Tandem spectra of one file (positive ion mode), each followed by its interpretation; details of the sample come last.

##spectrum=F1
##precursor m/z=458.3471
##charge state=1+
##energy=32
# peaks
55.0544 [12] <C4H7+>
57.0336 [7] <C3H5O+>
57.0700 [18] <C4H9+>
67.0541 [10] <C5H7+>
69.0697 [25] <C5H9+>
71.0854 [8] <C5H11+>
81.0697 [16] <C6H9+>
83.0853 [18] <C6H11+>
85.0282 [34] <C4H5O2+>
95.0854 [20] <C7H11+>
97.1011 [14] <C7H13+>
109.1010 [17] <C8H13+>
115.0751 [11] <C6H11O2+>
121.1009 [8]
123.1166 [10]
159.0649 [35] <C7H11O4+>
291.0779 [21]
339.2889 [100] <C21H39O3+ (loss of C4H9NO3)>
347.1400 [14]
403.2024 [39]
423.3089 [63] <C25H43O5+ (loss of H2O + NH3)>
458.3477 [13] <precursor>
ID: Ion formula probably C25H48NO6+. Retention time: 391 s.

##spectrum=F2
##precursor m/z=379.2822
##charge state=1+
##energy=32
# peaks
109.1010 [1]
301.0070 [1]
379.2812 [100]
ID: The ion is C21H40NaO4+. This scan alone may not settle the call. Retention time: 395 s.

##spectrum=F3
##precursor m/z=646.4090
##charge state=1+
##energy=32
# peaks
57.0700 [11] <C4H9+>
67.0542 [6] <C5H7+>
71.0855 [8] <C5H11+>
79.0542 [5] <C6H7+>
81.0697 [8] <C6H9+>
83.0853 [5] <C6H11+>
85.0283 [31] <C4H5O2+>
85.1010 [5] <C6H13+>
95.0854 [9] <C7H11+>
109.1010 [7] <C8H13+>
119.0854 [4] <C9H11+>
121.0645 [5] <C8H9O+>
123.0802 [14]
137.0957 [6] <C9H13O+>
165.0907 [23] <C10H13O2+>
183.1013 [7] <C10H15O3+>
184.0728 [5] <C5H15NO4P+>
239.1272 [7] <C13H19O4+>
341.3044 [28] <C21H41O3+>
395.3147 [18] <C24H43O4+>
505.3877 [100] <C31H53O5+ (loss of C2H8NO4P)>
646.4100 [62] <precursor>
ID: Ion formula probably C33H61NO9P+. Confidence 0.77. Retention time: 404 s.

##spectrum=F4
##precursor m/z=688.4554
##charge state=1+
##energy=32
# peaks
60.0808 [4] <C3H10N+>
71.0727 [2]
86.0963 [23] <C5H12N+>
95.0853 [1]
98.9840 [1]
104.1069 [2]
124.9995 [12] <C2H6O4P+>
146.9817 [2]
184.0728 [100] <C5H15NO4P+>
185.0762 [2]
505.3969 [1]
688.4551 [41] <precursor>
ID: Ion formula probably C36H67NO9P+. Class: Glycerophospholipids. Confidence 0.88. Retention time: 390 s.

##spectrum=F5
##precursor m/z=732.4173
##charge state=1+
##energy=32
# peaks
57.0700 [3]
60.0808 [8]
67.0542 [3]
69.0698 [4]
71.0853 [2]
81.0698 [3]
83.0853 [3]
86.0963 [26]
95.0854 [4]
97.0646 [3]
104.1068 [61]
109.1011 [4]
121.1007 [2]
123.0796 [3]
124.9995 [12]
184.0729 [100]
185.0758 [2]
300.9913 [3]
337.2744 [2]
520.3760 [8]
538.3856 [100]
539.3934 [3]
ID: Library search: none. Formula: undetermined. Fragments with one fitting formula: 104.1068 C5H14NO+, 86.0963 C5H12N+, 60.0808 C3H10N+. Often a marker: 104.1068 (choline); isomers are possible. Retention time: 403 s.

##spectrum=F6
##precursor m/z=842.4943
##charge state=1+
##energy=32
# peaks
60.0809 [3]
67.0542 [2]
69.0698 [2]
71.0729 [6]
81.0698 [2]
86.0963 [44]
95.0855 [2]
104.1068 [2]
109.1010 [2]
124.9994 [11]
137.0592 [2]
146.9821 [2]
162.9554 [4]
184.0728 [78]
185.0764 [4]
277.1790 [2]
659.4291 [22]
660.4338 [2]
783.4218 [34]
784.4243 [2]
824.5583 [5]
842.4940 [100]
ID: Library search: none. Formula: undetermined. Losses from the precursor: C3H9N to 783.4218. Fragments with one fitting formula: 86.0963 C5H12N+. Retention time: 402 s.

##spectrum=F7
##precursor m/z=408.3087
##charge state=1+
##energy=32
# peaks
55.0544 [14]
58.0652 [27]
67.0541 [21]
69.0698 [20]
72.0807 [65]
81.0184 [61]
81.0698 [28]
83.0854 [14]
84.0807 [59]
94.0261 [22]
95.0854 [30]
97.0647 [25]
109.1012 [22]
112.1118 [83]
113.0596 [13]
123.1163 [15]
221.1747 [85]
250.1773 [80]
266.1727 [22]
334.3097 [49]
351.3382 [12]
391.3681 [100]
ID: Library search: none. Formula: undetermined. Fragments with one fitting formula: 112.1118 C7H14N+, 109.1012 C8H13+, 95.0854 C7H11+, 84.0807 C5H10N+, 83.0854 C6H11+, 81.0698 C6H9+, 72.0807 C4H10N+, 69.0698 C5H9+, 67.0541 C5H7+, 58.0652 C3H8N+, 55.0544 C4H7+. Often a marker: 84.0807 (lysine or pipecolate immonium); isomers are possible. The spectrum may be mixed. Retention time: 397 s.

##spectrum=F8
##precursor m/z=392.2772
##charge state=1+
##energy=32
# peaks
55.0543 [1] <C4H7+>
57.0699 [1] <C4H9+>
59.0492 [1] <C3H7O+>
67.0541 [1] <C5H7+>
69.0697 [1] <C5H9+>
81.0698 [1] <C6H9+>
83.0852 [1] <C6H11+>
95.0854 [1] <C7H11+>
97.0646 [3] <C6H9O+>
98.0647 [1]
99.0439 [2] <C5H7O2+>
101.0596 [2] <C5H9O2+>
109.0646 [1] <C7H9O+>
109.1009 [1] <C8H13+>
111.0800 [1] <C7H11O+>
113.0593 [2] <C6H9O2+>
115.0752 [1] <C6H11O2+>
123.0800 [2]
131.0699 [1] <C6H11O3+>
149.0228 [1]
169.0855 [1] <C9H13O3+>
392.2763 [100] <precursor>
ID: Likely formula C21H39NO4 ([M+Na]+, ion C21H39NNaO4+). This ion alone may not settle the call. Confidence 0.80. Retention time: 396 s.

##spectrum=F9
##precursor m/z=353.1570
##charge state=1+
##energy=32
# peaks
55.0544 [4] <C4H7+>
57.0700 [6] <C4H9+>
69.0698 [15] <C5H9+>
71.0854 [4] <C5H11+>
81.0697 [5] <C6H9+>
83.0854 [9] <C6H11+>
95.0853 [10] <C7H11+>
97.0646 [3] <C6H9O+>
97.1011 [6] <C7H13+>
107.0852 [3] <C8H11+>
109.1010 [14] <C8H13+>
111.1164 [5] <C8H15+>
121.1010 [4]
123.0416 [3] <C5H8NaO2+>
123.0799 [7]
123.1164 [9]
137.1320 [4] <C10H17+>
151.1486 [5] <C11H19+>
209.0780 [11] <C9H14NaO4+ (loss of C7H12O3)>
223.0929 [4] <C10H16NaO4+ (loss of C6H10O3)>
265.1404 [17] <C13H22NaO4+ (loss of C3H4O3)>
353.1573 [100] <precursor>
ID: Likely formula C16H26O7 ([M+Na]+, ion C16H26NaO7+). Confidence 0.73. Retention time: 404 s.

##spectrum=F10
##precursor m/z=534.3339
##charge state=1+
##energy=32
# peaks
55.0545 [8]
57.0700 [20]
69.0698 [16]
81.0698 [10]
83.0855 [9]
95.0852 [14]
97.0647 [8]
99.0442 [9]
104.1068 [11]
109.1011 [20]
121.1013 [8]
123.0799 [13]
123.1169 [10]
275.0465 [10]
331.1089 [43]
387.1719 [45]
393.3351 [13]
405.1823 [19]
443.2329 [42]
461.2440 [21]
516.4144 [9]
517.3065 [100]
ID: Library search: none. Formula: undetermined. Losses from the precursor: NH3 to 517.3065. Fragments with one fitting formula: 109.1011 C8H13+, 104.1068 C5H14NO+, 95.0852 C7H11+, 83.0855 C6H11+, 81.0698 C6H9+, 69.0698 C5H9+, 57.0700 C4H9+, 55.0545 C4H7+. Retention time: 392 s.

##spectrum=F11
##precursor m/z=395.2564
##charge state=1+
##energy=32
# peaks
55.0544 [21] <C4H7+>
57.0700 [37] <C4H9+>
67.0541 [20] <C5H7+>
69.0699 [90] <C5H9+>
71.0853 [23] <C5H11+>
81.0697 [45] <C6H9+>
83.0853 [57] <C6H11+>
95.0855 [58] <C7H11+>
97.0645 [20] <C6H9O+>
97.1012 [45] <C7H13+>
109.1010 [100] <C8H13+>
111.1164 [28] <C8H15+>
121.1007 [30]
123.0798 [26]
123.1165 [68]
137.1322 [34] <C10H17+>
151.1474 [28] <C11H19+>
209.0781 [21]
213.8379 [32]
307.1501 [26]
377.3411 [32]
395.2565 [86] <precursor>
ID: Probably MG 18:1, C21H40O4, as [M+K]+. This ion alone may not settle the call. Confidence 0.79. Retention time: 394 s.

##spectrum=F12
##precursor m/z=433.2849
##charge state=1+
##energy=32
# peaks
57.0700 [1] <C4H9+>
69.0696 [1] <C5H9+>
71.0853 [1] <C5H11+>
95.0856 [1] <C7H11+>
109.1011 [2] <C8H13+>
177.0518 [7]
188.1078 [7] <C12H14NO+>
202.1225 [1] <C13H16NO+>
203.1174 [5] <C12H15N2O+>
213.1423 [1]
214.1221 [2] <C14H16NO+>
216.1394 [14] <C14H18NO+>
231.1488 [9] <C14H19N2O+>
258.1848 [1] <C17H24NO+ (loss of C11H13NO)>
333.1592 [2] <C21H21N2O2+ (loss of C7H16)>
349.1907 [1] <C22H25N2O2+ (loss of C6H12)>
361.1910 [2] <C23H25N2O2+ (loss of C5H12)>
375.2057 [11] <C24H27N2O2+ (loss of C4H10)>
377.2221 [7] <C24H29N2O2+ (loss of C4H8)>
416.2577 [3] <C28H34NO2+ (loss of NH3)>
418.2578 [3]
433.2851 [100] <precursor>
ID: [M+H]+ of C28H36N2O2, probably CCOc1ccc2c(c1)C(C)=CC(C)(C)N2c1cc(OCC)cc2c1NC(C)(C)C=C2C. Class: Quinolines and derivatives. Confidence 0.74. Retention time: 394 s.
Possible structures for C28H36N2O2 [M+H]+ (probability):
- CCOc1ccc2c(c1)C(C)=CC(C)(C)N2c1cc(OCC)cc2c1NC(C)(C)C=C2C 0.74
- none of these 0.26

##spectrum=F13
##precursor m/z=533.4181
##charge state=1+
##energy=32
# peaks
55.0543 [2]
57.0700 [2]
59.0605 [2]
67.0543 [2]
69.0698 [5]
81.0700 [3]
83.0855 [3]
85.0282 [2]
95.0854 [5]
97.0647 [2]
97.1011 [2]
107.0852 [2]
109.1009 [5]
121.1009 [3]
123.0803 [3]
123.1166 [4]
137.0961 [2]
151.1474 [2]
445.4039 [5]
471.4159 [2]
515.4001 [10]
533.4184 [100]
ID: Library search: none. Formula: undetermined. Fragments with one fitting formula: 151.1474 C11H19+, 109.1009 C8H13+, 107.0852 C8H11+, 97.1011 C7H13+, 95.0854 C7H11+, 85.0282 C4H5O2+, 83.0855 C6H11+, 81.0700 C6H9+, 69.0698 C5H9+, 67.0543 C5H7+, 59.0605 C2H7N2+, 57.0700 C4H9+, 55.0543 C4H7+. Retention time: 397 s.

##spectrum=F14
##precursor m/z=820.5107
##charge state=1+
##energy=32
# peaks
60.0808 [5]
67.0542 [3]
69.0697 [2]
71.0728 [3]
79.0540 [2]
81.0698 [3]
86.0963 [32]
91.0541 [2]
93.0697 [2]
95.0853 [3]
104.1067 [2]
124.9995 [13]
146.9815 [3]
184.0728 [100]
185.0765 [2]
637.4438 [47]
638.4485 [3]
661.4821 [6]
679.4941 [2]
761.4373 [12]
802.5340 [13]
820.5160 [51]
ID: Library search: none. Formula: undetermined. Losses from the precursor: C3H9N to 761.4373. Fragments with one fitting formula: 86.0963 C5H12N+. Retention time: 404 s.

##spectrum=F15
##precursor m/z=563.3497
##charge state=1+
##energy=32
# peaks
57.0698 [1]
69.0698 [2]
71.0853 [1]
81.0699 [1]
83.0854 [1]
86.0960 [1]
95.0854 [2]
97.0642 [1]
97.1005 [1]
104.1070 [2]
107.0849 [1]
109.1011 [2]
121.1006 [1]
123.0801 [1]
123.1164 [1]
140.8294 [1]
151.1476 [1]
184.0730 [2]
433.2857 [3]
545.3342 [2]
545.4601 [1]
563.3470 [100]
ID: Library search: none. Formula: undetermined. Fragments with one fitting formula: 151.1476 C11H19+, 109.1011 C8H13+, 107.0849 C8H11+, 104.1070 C5H14NO+, 97.1005 C7H13+, 95.0854 C7H11+, 86.0960 C5H12N+, 83.0854 C6H11+, 81.0699 C6H9+, 71.0853 C5H11+, 69.0698 C5H9+, 57.0698 C4H9+. Often a marker: 104.1070 (choline); isomers are possible. Retention time: 395 s.

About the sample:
Organism: Mus musculus
Mass spectrometer: Thermo Q Exactive HF hybrid Orbitrap
Material: liver
Medium: standard chow diet
Study: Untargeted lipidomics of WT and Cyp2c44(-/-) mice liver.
